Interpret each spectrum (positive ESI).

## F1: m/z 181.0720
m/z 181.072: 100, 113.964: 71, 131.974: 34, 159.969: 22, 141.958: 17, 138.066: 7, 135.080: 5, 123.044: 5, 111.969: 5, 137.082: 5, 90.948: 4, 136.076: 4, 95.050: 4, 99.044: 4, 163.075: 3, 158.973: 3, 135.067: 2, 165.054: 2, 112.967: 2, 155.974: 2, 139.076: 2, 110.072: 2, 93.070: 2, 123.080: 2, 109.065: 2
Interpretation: Best ion formula, uncertain: C7H9N4O2+. Some main peaks are unassigned, so the spectrum may be mixed. Eluted at 0.7 min.

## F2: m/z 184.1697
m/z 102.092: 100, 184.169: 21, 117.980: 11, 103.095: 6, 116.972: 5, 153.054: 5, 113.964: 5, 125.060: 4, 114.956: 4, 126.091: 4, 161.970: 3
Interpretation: C11H22NO+; most likely C11H21NO as [M+H]+. No structure assigned. Confidence 0.74. Eluted at 0.7 min.
Peak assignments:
  m/z 184.169 precursor
  m/z 102.092 C5H12NO+ (C6H10 lost)

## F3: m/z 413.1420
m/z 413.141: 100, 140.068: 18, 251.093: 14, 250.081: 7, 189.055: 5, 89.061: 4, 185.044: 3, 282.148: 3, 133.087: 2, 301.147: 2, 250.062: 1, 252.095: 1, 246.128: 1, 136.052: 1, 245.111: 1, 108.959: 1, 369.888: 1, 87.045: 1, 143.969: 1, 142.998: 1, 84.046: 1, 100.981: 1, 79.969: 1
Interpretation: C17H26NaO10+; most likely C17H26O10 as [M+Na]+. No structure assigned. A better scan would help confirm this. Confidence 0.88. Eluted at 0.7 min.
Structure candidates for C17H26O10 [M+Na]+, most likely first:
  COc1cc(CC(O)CO)cc(OC)c1OC1OC(CO)C(O)C(O)C1O: 40%
  something else: 60%
Peak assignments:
  m/z 413.141 precursor
  m/z 251.093 C13H15O5+
  m/z 250.081 C11H15NaO5+•
  m/z 189.055 C11H9O3+
  m/z 185.044 C8H9O5+
  m/z 142.998 C5H3O5+
  m/z 87.045 C4H7O2+

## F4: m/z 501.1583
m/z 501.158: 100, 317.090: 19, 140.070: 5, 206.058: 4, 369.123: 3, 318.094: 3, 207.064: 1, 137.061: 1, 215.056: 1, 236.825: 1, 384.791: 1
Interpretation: Best ion formula, uncertain: C20H30NaO13+. A better scan would help confirm this. Eluted at 0.7 min.

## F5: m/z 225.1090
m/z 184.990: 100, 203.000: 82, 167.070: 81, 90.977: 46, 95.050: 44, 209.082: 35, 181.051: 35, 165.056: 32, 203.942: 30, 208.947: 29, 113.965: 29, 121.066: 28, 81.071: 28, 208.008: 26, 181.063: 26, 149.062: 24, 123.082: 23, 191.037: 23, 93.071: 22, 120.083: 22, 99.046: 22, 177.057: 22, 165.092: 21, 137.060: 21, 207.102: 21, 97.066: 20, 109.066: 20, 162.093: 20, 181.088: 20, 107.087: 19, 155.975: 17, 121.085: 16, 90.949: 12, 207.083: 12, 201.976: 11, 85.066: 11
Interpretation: By mass alone: 121.085 C5H13O3+. No confident formula. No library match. Eluted at 0.7 min.

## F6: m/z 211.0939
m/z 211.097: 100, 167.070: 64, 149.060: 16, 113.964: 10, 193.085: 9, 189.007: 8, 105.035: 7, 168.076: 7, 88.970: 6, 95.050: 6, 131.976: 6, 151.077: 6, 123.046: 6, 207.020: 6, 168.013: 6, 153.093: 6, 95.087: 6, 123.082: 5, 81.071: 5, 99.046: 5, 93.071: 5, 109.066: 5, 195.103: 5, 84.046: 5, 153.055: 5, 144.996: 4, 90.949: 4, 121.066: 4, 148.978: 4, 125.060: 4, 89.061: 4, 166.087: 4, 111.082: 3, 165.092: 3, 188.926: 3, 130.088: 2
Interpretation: By mass alone: 153.055 C8H9O3+. No confident formula. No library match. Eluted at 0.7 min.

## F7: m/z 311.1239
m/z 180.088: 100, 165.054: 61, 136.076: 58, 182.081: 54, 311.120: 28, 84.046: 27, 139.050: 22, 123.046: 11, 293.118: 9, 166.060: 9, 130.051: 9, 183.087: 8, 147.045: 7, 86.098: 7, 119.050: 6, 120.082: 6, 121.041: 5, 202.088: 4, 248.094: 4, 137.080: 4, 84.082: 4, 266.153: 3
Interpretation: The ion is C14H19N2O6+. Likely class: Carboxylic acids and derivatives. A better scan would help confirm this. Confidence 0.98. Eluted at 0.7 min.
Peak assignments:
  m/z 311.120 precursor
  m/z 182.081 C9H12NO3+
  m/z 165.054 C9H9O3+
  m/z 139.050 C6H7N2O2+
  m/z 136.076 C8H10NO+
  m/z 120.082 C8H10N+
  m/z 119.050 C8H7O+

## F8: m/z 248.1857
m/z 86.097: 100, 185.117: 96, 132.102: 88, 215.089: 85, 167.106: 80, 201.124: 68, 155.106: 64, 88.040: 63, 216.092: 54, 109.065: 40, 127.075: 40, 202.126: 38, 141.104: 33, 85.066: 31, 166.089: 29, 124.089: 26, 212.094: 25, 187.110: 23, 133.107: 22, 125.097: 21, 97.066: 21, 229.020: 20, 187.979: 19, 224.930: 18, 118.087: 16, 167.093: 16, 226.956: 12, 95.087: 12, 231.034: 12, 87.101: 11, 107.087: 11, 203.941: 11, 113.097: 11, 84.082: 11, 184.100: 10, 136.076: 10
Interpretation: Best ion formula, uncertain: C12H26NO4+. Eluted at 0.8 min.

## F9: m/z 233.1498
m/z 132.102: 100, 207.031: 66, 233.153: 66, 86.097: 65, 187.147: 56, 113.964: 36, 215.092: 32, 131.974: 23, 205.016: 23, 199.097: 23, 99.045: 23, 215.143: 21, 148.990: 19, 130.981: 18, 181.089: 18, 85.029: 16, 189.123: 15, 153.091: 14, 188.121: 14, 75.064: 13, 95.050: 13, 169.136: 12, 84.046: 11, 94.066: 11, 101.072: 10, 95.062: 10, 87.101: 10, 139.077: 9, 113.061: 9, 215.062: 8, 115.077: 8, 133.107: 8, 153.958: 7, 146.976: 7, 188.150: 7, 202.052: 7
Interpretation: By mass alone: 99.045 C5H7O2+, 95.050 C6H7O+, 86.097 C5H12N+, 85.029 C4H5O2+. No confident formula. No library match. Eluted at 0.7 min.

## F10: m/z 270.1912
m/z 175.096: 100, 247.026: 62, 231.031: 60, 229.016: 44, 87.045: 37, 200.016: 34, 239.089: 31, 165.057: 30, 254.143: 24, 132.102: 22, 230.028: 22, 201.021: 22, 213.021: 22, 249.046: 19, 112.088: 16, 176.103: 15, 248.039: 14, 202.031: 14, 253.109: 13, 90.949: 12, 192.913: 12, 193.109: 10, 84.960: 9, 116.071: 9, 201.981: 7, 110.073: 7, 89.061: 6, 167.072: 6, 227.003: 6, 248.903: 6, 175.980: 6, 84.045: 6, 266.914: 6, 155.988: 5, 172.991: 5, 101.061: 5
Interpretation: Best ion formula, uncertain: C11H28NO6+. A better scan would help confirm this. Some main peaks are unassigned, so the spectrum may be mixed. Eluted at 0.7 min.

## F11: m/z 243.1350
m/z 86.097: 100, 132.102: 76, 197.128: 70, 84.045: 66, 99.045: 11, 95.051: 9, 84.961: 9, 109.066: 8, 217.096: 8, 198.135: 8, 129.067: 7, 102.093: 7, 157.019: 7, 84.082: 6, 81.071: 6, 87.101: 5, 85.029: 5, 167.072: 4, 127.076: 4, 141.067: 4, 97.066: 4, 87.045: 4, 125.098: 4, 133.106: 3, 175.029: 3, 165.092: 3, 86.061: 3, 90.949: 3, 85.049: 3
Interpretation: Best ion formula, uncertain: C11H19N2O4+. A better scan would help confirm this. Confidence 0.75. Eluted at 0.7 min.
Structure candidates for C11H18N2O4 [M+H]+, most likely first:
  3-(5-butan-2-yl-3,6-dioxopiperazin-2-yl)propanoic acid, CCC(C)C1NC(=O)C(CCC(=O)O)NC1=O: 5%
  PyroglutamylIsoleucine, CCC(C)C(NC(=O)C1CCC(=O)N1)C(=O)O: 4%
  Pyroglutamylleucine, CC(C)CC(NC(=O)C1CCC(=O)N1)C(=O)O: 3%
  something else: 88%
Peak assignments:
  m/z 197.128 C10H17N2O2+ (CH2O2 lost)
  m/z 132.102 C6H14NO2+
  m/z 86.097 C5H12N+
  m/z 85.029 C4H5O2+
  m/z 84.045 C4H6NO+
  m/z 81.071 C6H9+

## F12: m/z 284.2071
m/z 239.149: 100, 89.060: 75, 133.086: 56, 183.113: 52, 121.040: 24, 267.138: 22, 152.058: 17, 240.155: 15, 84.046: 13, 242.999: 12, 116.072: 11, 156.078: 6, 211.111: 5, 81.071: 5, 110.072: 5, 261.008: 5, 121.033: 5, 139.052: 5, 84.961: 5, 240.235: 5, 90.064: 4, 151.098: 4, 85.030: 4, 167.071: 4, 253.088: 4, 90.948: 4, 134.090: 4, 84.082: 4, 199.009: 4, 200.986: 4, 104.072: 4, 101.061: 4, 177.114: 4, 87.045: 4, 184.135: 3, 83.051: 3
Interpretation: C12H30NO6+; most likely C12H26O6 as [M+NH4]+. No structure assigned. Likely class: Organooxygen compounds. A better scan would help confirm this. Confidence 0.86. Eluted at 0.7 min.
Structure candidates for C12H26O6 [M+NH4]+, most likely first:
  3,6,9,12,15-Pentaoxaheptadecan-1-ol, CCOCCOCCOCCOCCOCCO: 49%
  something else: 51%
Peak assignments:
  m/z 239.149 C10H23O6+ (C2H7N lost)
  m/z 89.060 C4H9O2+

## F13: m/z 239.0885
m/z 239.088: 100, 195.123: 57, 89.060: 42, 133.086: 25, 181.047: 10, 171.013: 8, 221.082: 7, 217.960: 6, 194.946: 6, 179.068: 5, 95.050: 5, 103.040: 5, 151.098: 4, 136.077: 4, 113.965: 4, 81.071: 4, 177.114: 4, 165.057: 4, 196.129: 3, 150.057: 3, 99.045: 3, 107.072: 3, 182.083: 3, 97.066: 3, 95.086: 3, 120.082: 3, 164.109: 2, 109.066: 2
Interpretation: The ion is C10H16NaO5+. A better scan would help confirm this. Eluted at 0.7 min.

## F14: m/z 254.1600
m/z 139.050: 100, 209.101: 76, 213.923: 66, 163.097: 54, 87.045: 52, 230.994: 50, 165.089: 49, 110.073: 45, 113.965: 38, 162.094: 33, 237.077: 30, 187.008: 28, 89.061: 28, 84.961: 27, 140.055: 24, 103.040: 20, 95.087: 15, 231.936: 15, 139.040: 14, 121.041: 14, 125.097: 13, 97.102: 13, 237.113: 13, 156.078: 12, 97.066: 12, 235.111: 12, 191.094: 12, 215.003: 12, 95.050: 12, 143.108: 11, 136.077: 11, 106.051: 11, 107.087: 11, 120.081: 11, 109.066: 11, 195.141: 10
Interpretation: The ion is C10H24NO6+. A better scan would help confirm this. Eluted at 0.7 min.

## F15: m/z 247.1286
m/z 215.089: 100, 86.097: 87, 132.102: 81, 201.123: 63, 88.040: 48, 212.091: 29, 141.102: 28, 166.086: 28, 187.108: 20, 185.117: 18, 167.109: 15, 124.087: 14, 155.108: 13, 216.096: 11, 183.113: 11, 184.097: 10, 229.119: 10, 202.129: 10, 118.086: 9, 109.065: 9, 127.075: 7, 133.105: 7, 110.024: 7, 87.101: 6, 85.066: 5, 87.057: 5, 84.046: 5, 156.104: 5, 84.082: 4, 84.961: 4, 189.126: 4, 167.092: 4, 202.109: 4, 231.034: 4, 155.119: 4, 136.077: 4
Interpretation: Mass differences fit H2O + NH3 to 212.091, CH2O2 to 201.123, C2H4O2 to 187.108, CH2O2 + H2O to 183.113. By mass alone: 127.075 C7H11O2+, 118.086 C5H12NO2+, 109.065 C7H9O+, 88.040 C3H6NO2+, 86.097 C5H12N+. No confident formula. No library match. Eluted at 0.8 min.

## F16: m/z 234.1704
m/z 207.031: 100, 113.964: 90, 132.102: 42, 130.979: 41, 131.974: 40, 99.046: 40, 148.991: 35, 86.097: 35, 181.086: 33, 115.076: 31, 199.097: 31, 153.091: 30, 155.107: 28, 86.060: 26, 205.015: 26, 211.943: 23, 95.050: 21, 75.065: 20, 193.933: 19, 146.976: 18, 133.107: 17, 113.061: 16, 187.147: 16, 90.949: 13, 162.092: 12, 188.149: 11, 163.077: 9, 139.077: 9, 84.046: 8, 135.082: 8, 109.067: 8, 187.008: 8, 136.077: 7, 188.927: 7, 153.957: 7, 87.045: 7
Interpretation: Best ion formula, uncertain: C11H24NO4+. A better scan would help confirm this. Some main peaks are unassigned, so the spectrum may be mixed. Eluted at 0.7 min.

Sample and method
Listed for the study as a whole: Homo sapiens, environmental samples
MS platform: Orbitrap (Q-Exactive)
Preparation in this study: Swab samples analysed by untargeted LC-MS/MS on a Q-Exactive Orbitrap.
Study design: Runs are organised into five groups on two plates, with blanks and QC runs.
Material: swab
MassIVE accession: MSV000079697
